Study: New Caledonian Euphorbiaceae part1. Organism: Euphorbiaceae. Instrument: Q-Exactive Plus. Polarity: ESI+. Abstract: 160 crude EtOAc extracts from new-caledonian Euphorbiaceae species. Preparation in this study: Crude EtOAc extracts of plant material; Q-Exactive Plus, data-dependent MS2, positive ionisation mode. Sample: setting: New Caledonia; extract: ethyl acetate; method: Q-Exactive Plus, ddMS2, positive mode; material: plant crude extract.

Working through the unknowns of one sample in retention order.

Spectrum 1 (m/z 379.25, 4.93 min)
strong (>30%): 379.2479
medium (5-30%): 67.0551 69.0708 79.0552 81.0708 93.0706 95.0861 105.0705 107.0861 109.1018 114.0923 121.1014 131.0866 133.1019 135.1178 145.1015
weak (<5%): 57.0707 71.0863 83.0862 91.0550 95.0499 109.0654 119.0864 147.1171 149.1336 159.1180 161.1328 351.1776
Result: Small ions: 161.1328 C12H17+, 149.1336 C11H17+, 119.0864 C9H11+, 114.0923 C6H12NO+, 109.1018 C8H13+, 109.0654 C7H9O+, 107.0861 C8H11+, 105.0705 C8H9+, 95.0861 C7H11+, 95.0499 C6H7O+, 93.0706 C7H9+, 91.0550 C7H7+, 83.0862 C6H11+, 81.0708 C6H9+, 79.0552 C6H7+, 71.0863 C5H11+, 69.0708 C5H9+, 67.0551 C5H7+, 57.0707 C4H9+. Commonly read as 91.0550 (benzyl or tropylium), though other structures fit. Formula: undetermined. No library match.

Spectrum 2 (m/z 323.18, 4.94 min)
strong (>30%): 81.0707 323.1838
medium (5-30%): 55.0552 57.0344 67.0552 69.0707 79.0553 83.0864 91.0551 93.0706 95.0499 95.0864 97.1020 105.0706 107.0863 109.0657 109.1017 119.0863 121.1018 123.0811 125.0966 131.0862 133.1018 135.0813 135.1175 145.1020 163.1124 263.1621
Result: Small ions: 163.1124 C11H15O+, 135.0813 C9H11O+, 125.0966 C8H13O+, 123.0811 C8H11O+, 119.0863 C9H11+, 109.1017 C8H13+, 109.0657 C7H9O+, 107.0863 C8H11+, 105.0706 C8H9+, 97.1020 C7H13+, 95.0864 C7H11+, 95.0499 C6H7O+, 93.0706 C7H9+, 91.0551 C7H7+, 83.0864 C6H11+, 81.0707 C6H9+, 79.0553 C6H7+, 69.0707 C5H9+, 67.0552 C5H7+, 57.0344 C3H5O+, 55.0552 C4H7+. Commonly read as 91.0551 (benzyl or tropylium), though other structures fit. Formula: undetermined. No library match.

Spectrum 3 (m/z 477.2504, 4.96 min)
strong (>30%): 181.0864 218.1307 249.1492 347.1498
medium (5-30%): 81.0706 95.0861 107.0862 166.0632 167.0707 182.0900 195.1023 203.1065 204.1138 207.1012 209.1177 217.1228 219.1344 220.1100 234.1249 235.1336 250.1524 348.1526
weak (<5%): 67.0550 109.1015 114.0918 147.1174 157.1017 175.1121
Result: Small ions: 107.0862 C8H11+, 95.0861 C7H11+, 81.0706 C6H9+. Formula: undetermined. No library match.

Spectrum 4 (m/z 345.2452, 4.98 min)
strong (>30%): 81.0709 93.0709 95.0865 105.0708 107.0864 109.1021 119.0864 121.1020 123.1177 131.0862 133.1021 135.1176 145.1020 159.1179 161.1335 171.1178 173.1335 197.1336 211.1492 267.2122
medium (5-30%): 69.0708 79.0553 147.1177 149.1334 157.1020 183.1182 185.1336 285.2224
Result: Small ions: 173.1335 C13H17+, 171.1178 C13H15+, 161.1335 C12H17+, 157.1020 C12H13+, 149.1334 C11H17+, 119.0864 C9H11+, 109.1021 C8H13+, 107.0864 C8H11+, 105.0708 C8H9+, 95.0865 C7H11+, 93.0709 C7H9+, 81.0709 C6H9+, 79.0553 C6H7+, 69.0708 C5H9+. Formula: undetermined. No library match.

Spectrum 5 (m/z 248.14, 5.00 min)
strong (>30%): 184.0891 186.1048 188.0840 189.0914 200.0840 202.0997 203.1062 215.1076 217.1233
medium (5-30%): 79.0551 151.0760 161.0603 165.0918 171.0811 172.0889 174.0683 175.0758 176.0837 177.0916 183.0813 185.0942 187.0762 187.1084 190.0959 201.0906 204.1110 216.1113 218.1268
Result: Small ions: 79.0551 C6H7+. Formula: undetermined. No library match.

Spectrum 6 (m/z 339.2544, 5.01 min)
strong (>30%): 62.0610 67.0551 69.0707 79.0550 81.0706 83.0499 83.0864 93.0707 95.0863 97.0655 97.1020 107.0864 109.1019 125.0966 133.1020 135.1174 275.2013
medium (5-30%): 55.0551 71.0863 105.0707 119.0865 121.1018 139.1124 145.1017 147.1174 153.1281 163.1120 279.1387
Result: Small ions: 153.1281 C10H17O+, 139.1124 C9H15O+, 125.0966 C8H13O+, 119.0865 C9H11+, 109.1019 C8H13+, 107.0864 C8H11+, 105.0707 C8H9+, 97.1020 C7H13+, 97.0655 C6H9O+, 95.0863 C7H11+, 93.0707 C7H9+, 83.0864 C6H11+, 83.0499 C5H7O+, 81.0706 C6H9+, 79.0550 C6H7+, 71.0863 C5H11+, 69.0707 C5H9+, 67.0551 C5H7+, 62.0610 C2H8NO+, 55.0551 C4H7+. Formula: undetermined. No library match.

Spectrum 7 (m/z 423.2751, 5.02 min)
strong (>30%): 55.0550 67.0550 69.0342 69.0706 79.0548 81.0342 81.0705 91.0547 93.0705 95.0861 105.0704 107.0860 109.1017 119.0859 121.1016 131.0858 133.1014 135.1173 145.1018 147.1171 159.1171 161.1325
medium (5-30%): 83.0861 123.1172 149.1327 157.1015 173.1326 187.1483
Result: Small ions: 173.1326 C13H17+, 161.1325 C12H17+, 157.1015 C12H13+, 149.1327 C11H17+, 119.0859 C9H11+, 109.1017 C8H13+, 107.0860 C8H11+, 105.0704 C8H9+, 95.0861 C7H11+, 93.0705 C7H9+, 91.0547 C7H7+, 83.0861 C6H11+, 81.0705 C6H9+, 81.0342 C5H5O+, 79.0548 C6H7+, 69.0706 C5H9+, 69.0342 C4H5O+, 67.0550 C5H7+, 55.0550 C4H7+. Commonly read as 91.0547 (benzyl or tropylium), though other structures fit. Formula: undetermined. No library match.

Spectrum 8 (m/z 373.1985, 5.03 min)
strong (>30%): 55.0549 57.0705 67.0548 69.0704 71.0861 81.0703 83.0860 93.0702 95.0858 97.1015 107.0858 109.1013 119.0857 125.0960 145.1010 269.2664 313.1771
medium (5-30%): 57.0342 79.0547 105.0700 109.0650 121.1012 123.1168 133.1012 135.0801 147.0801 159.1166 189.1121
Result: Small ions: 119.0857 C9H11+, 109.1013 C8H13+, 107.0858 C8H11+, 105.0700 C8H9+, 97.1015 C7H13+, 95.0858 C7H11+, 93.0702 C7H9+, 83.0860 C6H11+, 81.0703 C6H9+, 79.0547 C6H7+, 71.0861 C5H11+, 69.0704 C5H9+, 67.0548 C5H7+, 57.0705 C4H9+, 57.0342 C3H5O+, 55.0549 C4H7+. Formula: undetermined. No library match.

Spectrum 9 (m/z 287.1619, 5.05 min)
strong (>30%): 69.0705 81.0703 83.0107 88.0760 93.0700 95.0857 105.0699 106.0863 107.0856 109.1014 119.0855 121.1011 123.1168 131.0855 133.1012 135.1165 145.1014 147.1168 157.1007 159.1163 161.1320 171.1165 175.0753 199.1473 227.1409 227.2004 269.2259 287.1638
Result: Small ions: 171.1165 C13H15+, 161.1320 C12H17+, 157.1007 C12H13+, 119.0855 C9H11+, 109.1014 C8H13+, 107.0856 C8H11+, 106.0863 C4H12NO2+, 105.0699 C8H9+, 95.0857 C7H11+, 93.0700 C7H9+, 88.0760 C4H10NO+, 81.0703 C6H9+, 69.0705 C5H9+. Formula: undetermined. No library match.

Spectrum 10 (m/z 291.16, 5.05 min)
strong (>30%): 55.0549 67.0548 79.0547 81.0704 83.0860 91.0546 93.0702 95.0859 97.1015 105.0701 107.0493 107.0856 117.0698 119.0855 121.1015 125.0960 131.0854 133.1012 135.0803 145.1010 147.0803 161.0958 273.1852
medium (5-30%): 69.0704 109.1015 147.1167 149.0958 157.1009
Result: Small ions: 157.1009 C12H13+, 119.0855 C9H11+, 117.0698 C9H9+, 109.1015 C8H13+, 107.0856 C8H11+, 105.0701 C8H9+, 97.1015 C7H13+, 95.0859 C7H11+, 93.0702 C7H9+, 91.0546 C7H7+, 83.0860 C6H11+, 81.0704 C6H9+, 79.0547 C6H7+, 69.0704 C5H9+, 67.0548 C5H7+, 55.0549 C4H7+. Commonly read as 91.0546 (benzyl or tropylium), though other structures fit. Formula: undetermined. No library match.

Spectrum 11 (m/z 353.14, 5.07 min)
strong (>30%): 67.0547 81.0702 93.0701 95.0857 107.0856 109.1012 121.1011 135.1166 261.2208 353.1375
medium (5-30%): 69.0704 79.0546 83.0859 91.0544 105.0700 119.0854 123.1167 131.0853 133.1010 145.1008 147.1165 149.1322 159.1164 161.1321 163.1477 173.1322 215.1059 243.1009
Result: Small ions: 173.1322 C13H17+, 163.1477 C12H19+, 161.1321 C12H17+, 149.1322 C11H17+, 119.0854 C9H11+, 109.1012 C8H13+, 107.0856 C8H11+, 105.0700 C8H9+, 95.0857 C7H11+, 93.0701 C7H9+, 91.0544 C7H7+, 83.0859 C6H11+, 81.0702 C6H9+, 79.0546 C6H7+, 69.0704 C5H9+, 67.0547 C5H7+. Formula: undetermined. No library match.

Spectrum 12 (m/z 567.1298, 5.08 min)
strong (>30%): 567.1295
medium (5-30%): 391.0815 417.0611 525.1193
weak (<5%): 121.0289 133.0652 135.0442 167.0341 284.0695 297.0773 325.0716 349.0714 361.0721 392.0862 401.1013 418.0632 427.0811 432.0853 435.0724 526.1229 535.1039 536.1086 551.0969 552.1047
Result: Formula: undetermined. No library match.

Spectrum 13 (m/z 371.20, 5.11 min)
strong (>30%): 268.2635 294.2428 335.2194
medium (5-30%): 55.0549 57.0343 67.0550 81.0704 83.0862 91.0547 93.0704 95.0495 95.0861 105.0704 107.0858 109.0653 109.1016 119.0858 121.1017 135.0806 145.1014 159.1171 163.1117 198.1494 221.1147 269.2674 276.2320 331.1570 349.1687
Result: Small ions: 119.0858 C9H11+, 109.1016 C8H13+, 109.0653 C7H9O+, 107.0858 C8H11+, 105.0704 C8H9+, 95.0861 C7H11+, 95.0495 C6H7O+, 93.0704 C7H9+, 91.0547 C7H7+, 83.0862 C6H11+, 81.0704 C6H9+, 67.0550 C5H7+, 57.0343 C3H5O+, 55.0549 C4H7+. Formula: undetermined. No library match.

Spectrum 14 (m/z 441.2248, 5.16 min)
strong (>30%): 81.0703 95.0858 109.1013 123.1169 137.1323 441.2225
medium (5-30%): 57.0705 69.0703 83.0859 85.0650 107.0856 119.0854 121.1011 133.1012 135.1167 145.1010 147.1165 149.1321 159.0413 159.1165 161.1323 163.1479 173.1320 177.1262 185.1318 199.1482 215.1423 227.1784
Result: Small ions: 173.1320 C13H17+, 163.1479 C12H19+, 161.1323 C12H17+, 149.1321 C11H17+, 137.1323 C10H17+, 119.0854 C9H11+, 109.1013 C8H13+, 107.0856 C8H11+, 95.0858 C7H11+, 83.0859 C6H11+, 81.0703 C6H9+, 69.0703 C5H9+, 57.0705 C4H9+. Formula: undetermined. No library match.

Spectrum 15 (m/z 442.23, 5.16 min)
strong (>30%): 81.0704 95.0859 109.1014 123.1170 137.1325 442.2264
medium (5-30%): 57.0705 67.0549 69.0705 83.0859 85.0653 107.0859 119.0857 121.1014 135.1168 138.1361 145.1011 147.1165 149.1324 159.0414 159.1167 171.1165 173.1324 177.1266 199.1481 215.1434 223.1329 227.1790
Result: Small ions: 173.1324 C13H17+, 171.1165 C13H15+, 149.1324 C11H17+, 137.1325 C10H17+, 119.0857 C9H11+, 109.1014 C8H13+, 107.0859 C8H11+, 95.0859 C7H11+, 85.0653 C5H9O+, 83.0859 C6H11+, 81.0704 C6H9+, 69.0705 C5H9+, 67.0549 C5H7+, 57.0705 C4H9+. Formula: undetermined. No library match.

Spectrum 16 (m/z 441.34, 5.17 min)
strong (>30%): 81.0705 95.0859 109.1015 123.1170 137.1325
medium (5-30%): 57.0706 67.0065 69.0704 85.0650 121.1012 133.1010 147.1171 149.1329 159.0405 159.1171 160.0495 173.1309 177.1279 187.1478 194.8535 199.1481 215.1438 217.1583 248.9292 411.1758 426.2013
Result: Small ions: 149.1329 C11H17+, 137.1325 C10H17+, 109.1015 C8H13+, 95.0859 C7H11+, 81.0705 C6H9+, 69.0704 C5H9+, 57.0706 C4H9+. Formula: undetermined. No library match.

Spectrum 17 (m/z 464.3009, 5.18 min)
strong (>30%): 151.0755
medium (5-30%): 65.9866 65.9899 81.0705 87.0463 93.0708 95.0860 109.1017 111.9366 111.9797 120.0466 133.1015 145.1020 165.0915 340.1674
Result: Small ions: 109.1017 C8H13+, 95.0860 C7H11+, 93.0708 C7H9+, 81.0705 C6H9+. Formula: undetermined. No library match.

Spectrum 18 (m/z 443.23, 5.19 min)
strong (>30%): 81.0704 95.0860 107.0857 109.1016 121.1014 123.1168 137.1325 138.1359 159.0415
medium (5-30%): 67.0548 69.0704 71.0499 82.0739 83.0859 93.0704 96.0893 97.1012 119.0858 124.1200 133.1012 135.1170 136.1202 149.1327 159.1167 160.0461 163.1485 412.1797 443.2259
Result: Small ions: 163.1485 C12H19+, 149.1327 C11H17+, 137.1325 C10H17+, 119.0858 C9H11+, 109.1016 C8H13+, 107.0857 C8H11+, 97.1012 C7H13+, 95.0860 C7H11+, 93.0704 C7H9+, 83.0859 C6H11+, 81.0704 C6H9+, 71.0499 C4H7O+, 69.0704 C5H9+, 67.0548 C5H7+. Formula: undetermined. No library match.

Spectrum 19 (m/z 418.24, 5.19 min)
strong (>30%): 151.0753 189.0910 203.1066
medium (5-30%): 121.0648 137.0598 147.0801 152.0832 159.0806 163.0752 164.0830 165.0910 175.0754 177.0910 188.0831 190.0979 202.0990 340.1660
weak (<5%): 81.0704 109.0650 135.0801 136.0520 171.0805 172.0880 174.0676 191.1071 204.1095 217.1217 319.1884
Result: Formula: undetermined. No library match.
